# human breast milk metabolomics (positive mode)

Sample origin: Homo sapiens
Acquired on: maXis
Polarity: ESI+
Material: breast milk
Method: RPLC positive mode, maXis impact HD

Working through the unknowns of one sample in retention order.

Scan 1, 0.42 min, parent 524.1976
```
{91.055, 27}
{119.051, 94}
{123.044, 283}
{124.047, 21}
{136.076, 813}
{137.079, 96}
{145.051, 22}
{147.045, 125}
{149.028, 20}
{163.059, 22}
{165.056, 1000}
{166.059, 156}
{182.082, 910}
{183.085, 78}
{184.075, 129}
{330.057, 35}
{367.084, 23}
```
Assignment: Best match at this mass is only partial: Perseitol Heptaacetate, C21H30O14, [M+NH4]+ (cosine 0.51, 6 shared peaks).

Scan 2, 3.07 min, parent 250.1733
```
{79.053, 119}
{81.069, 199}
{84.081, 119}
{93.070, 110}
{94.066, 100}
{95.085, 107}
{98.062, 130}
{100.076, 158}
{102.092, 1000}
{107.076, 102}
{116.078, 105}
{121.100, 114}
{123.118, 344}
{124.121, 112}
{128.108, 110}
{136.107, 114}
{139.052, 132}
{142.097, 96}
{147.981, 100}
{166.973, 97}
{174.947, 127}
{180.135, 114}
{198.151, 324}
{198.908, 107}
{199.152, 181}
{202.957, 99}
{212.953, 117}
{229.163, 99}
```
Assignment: Unknown.

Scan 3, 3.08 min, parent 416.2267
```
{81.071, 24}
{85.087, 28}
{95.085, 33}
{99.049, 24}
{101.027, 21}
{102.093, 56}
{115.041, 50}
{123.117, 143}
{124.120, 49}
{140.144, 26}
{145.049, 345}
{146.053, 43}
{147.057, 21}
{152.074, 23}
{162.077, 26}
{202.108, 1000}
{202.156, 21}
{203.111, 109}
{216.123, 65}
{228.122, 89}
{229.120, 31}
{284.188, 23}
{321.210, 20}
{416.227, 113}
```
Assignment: Ion C20H34NO8+, likely [M+H]+ of C20H33NO8; structure open.
Fragment ions: m/z 416.227 C20H34NO8+ (precursor); m/z 228.122 C11H18NO4+; m/z 216.123 C10H18NO4+; m/z 202.108 C9H16NO4+; m/z 145.049 C6H9O4+; m/z 123.117 C9H15+; m/z 102.093 C5H12NO+
Possible structures for C20H33NO8 [M+H]+ (probability): COC(=O)CCC(=O)OC1CC(C)(C)N(CCOC(=O)CCC(=O)O)C(C)(C)C1 (in silico), p=18%; none of these, p=82%

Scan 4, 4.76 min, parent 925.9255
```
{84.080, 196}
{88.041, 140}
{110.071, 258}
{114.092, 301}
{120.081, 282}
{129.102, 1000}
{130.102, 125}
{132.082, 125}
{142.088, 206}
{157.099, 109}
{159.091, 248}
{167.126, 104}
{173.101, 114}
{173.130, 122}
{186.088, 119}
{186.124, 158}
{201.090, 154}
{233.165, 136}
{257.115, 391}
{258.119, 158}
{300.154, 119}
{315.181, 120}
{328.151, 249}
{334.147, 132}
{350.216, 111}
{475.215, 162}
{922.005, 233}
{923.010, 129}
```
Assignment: Low-mass fragments fit 132.082 C9H10N+, 88.041 C3H6NO2+, 84.080 C5H10N+. Possible markers: 84.080 (lysine or pipecolate immonium).

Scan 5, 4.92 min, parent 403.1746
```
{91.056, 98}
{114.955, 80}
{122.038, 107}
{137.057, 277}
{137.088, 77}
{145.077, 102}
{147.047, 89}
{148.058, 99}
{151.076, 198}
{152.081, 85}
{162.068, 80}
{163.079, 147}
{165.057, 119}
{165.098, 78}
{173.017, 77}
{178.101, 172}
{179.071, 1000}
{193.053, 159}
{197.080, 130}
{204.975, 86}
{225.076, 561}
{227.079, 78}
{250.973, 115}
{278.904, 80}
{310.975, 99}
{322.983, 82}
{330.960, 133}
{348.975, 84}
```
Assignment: Tentative composition C22H27O7+.
Fragment ions: m/z 225.076 C11H13O5+; m/z 197.080 C10H13O4+; m/z 179.071 C10H11O3+; m/z 151.076 C9H11O2+; m/z 91.056 C7H7+

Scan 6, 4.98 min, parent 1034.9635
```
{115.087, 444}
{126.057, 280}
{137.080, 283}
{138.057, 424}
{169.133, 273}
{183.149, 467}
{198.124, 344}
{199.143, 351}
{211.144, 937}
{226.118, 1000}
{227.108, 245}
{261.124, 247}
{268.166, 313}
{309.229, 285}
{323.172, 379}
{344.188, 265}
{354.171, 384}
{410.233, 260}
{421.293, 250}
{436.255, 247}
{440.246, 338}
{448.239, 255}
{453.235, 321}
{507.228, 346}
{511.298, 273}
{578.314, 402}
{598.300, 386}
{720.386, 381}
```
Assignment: Low-mass fragments fit 126.057 C6H8NO2+, 115.087 C5H11N2O+.

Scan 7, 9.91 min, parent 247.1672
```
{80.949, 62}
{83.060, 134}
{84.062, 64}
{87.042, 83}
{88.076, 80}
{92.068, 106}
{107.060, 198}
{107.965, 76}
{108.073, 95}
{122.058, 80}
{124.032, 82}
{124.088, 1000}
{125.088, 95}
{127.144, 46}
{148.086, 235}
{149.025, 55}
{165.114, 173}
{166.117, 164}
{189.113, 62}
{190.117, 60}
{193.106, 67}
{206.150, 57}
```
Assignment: Tentative composition C12H19N6+.
Fragment ions: m/z 189.113 C10H13N4+; m/z 165.114 C8H13N4+; m/z 148.086 C8H10N3+; m/z 124.088 C6H10N3+; m/z 107.060 C6H7N2+; m/z 83.060 C4H7N2+

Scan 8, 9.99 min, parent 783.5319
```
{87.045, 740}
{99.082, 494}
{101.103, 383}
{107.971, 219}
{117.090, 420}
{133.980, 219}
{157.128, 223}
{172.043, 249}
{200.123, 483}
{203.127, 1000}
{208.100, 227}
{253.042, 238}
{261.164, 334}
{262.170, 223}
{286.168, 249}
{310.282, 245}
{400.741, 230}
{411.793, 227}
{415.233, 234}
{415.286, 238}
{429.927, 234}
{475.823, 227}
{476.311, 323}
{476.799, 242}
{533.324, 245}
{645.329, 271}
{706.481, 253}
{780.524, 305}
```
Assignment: Low-mass fragments fit 99.082 C6H11O+, 87.045 C4H7O2+.
